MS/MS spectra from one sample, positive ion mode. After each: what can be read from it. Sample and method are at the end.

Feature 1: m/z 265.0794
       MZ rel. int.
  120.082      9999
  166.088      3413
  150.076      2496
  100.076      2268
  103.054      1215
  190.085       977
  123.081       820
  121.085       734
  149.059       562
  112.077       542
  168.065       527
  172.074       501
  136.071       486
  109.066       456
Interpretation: [M+Na]+ of C10H14N2O5; a weak lead is 5-Methyl-3-deoxyuridine, Cc1cn(C2OC(CO)CC2O)c(=O)[nH]c1=O or something close to it. Another ion of the same compound would help confirm this. tR 0.6 min.

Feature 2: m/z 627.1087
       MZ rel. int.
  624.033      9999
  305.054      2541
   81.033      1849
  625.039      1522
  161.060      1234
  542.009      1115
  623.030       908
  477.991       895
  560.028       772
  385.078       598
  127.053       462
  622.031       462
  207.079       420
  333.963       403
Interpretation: Ion formula probably C20H29N4O15P2+. Some main peaks are unassigned, so the spectrum may be mixed. tR 0.6 min.

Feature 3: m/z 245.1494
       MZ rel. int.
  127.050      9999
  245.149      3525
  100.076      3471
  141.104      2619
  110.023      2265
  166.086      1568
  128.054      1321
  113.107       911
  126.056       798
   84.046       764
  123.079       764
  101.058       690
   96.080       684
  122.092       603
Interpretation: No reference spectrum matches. Formula: undetermined. Low-mass fragments fit 141.104 C7H13N2O+, 127.050 C5H7N2O2+, 126.056 C6H8NO2+. tR 0.6 min.

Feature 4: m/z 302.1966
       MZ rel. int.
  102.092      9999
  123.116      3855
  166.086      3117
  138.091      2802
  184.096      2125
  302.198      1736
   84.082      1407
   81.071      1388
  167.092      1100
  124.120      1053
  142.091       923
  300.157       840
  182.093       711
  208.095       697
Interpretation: Ion formula probably C15H28NO5+. tR 0.9 min.
Ranked candidates for C15H27NO5 [M+H]+: CC1(C)CC(OC(=O)CCC(=O)O)CC(C)(C)N1CCO 15%; CCON1C(C)(C)CC(OC(=O)CCC(=O)O)CC1(C)C 3%; other 82%

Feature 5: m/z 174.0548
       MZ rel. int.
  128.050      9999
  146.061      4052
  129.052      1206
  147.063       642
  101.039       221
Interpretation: [M+H]+ of C10H7NO2; best candidate, uncertain: 2-quinolinecarboxylic acid, O=C(O)c1ccc2ccccc2n1. tR 1.3 min.
Ranked candidates for C10H7NO2 [M+H]+: 2-quinolinecarboxylic acid, O=C(O)c1ccc2ccccc2n1 64%; other 36%

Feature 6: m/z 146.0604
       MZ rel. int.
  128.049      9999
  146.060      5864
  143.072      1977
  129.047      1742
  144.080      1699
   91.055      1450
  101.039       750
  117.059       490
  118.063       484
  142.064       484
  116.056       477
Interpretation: The ion is C9H8NO+. A better scan would help confirm this. tR 1.4 min.

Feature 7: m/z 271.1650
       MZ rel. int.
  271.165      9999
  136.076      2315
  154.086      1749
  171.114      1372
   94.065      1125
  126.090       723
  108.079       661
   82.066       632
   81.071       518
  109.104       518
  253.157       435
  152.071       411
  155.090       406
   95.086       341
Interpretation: Likely formula C13H22N2O4 ([M+H]+, ion C13H23N2O4+). A better scan would help confirm this. tR 2.3 min.

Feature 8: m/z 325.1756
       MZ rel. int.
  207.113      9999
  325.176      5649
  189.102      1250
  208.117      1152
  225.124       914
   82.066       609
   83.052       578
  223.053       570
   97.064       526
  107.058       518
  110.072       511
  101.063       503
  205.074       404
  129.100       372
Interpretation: Ion formula probably C16H25N2O5+. This spectrum alone may not be enough to confirm it. tR 2.4 min.

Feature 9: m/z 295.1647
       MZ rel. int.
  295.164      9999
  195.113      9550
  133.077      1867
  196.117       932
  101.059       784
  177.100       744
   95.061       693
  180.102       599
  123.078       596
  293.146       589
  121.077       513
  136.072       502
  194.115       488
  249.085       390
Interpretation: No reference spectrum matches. Candidate ion formulas, none certain: C15H23N2O4+ 0.76. If right, neutral C15H22N2O4, [M+H]+. Low-mass fragments fit 121.077 C7H9N2+, 95.061 C5H7N2+. tR 2.5 min.

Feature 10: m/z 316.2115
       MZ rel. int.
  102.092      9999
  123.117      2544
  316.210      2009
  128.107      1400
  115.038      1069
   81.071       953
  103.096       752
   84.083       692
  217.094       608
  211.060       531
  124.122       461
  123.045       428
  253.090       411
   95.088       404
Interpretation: Likely formula C16H29NO5 ([M+H]+, ion C16H30NO5+). A better scan would help confirm this. tR 2.5 min.
Ranked candidates for C16H29NO5 [M+H]+: COC(=O)CCC(=O)OCCN1C(C)(C)CC(O)CC1(C)C 9%; CC1(C)CC(OC(=O)CCCC(=O)O)CC(C)(C)N1CCO (in silico) 3%; COC(=O)CCC(=O)OC1CC(C)(C)N(CCO)C(C)(C)C1 (in silico) 3%; other 85%

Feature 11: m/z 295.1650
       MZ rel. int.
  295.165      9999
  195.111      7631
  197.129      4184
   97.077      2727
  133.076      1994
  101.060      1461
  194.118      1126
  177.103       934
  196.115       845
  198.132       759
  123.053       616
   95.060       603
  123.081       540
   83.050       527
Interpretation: Ion formula probably C15H23N2O4+. A better scan would help confirm this. tR 2.5 min.

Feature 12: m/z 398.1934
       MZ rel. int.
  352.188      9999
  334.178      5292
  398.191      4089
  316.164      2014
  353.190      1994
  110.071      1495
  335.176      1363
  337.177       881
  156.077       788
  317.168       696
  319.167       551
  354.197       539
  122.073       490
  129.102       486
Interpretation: Ion formula probably C18H28N3O7+. tR 2.6 min.

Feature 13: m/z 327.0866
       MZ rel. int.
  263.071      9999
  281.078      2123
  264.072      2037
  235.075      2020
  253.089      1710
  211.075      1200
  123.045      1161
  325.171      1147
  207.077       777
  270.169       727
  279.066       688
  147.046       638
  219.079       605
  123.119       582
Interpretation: Likely formula C18H14O6 ([M+H]+, ion C18H15O6+). A better scan would help confirm this. tR 3.0 min.
Ranked candidates for C18H14O6 [M+H]+: Fluostatin B, CC1C(=O)c2cc(O)c3c(c2C(O)C1O)C(=O)c1cccc(O)c1-3 19%; Cc1cc(C2CC(O)C(=O)O2)c2c(=O)c3c(O)cccc3oc2c1 3%; other 78%

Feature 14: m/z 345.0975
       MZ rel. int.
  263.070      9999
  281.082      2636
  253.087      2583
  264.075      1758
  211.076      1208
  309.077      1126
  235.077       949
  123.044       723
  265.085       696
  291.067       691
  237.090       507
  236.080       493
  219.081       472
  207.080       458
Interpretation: Likely formula C18H16O7 ([M+H]+, ion C18H17O7+). tR 3.0 min.

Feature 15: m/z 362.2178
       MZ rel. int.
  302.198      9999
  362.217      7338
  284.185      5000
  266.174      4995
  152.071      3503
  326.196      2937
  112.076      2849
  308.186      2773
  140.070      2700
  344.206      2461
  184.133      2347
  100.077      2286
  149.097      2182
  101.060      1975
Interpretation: Likely formula C17H31NO7 ([M+H]+, ion C17H32NO7+). A better scan would help confirm this. tR 3.0 min.

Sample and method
Sample origin: Ceratotherium simum simum
Mass spectrometer: maXis
Preparation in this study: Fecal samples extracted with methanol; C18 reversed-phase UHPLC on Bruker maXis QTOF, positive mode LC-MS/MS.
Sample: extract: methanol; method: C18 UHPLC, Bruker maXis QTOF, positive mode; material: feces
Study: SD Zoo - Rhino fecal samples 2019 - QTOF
Keywords: rhino, transition, fecal metabolome
